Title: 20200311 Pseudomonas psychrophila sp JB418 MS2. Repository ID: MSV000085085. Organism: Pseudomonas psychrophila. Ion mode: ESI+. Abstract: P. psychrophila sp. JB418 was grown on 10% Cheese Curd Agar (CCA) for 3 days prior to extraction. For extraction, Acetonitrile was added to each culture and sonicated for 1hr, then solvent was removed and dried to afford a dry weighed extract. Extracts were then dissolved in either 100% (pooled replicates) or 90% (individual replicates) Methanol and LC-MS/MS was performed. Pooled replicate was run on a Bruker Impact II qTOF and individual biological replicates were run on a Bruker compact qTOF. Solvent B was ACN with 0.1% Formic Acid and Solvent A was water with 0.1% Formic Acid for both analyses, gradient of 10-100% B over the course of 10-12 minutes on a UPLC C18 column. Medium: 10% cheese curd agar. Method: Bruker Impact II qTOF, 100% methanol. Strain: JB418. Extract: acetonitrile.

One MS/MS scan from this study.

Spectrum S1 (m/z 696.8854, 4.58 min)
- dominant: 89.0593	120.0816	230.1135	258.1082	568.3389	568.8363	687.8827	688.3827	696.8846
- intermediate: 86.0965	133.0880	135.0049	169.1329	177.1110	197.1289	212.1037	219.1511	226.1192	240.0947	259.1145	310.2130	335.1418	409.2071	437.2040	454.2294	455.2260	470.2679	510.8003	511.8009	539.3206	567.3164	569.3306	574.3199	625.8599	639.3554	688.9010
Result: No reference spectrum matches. No confident formula. Small ions: 120.0816 C8H10N+, 89.0593 C4H9O2+, 86.0965 C5H12N+.
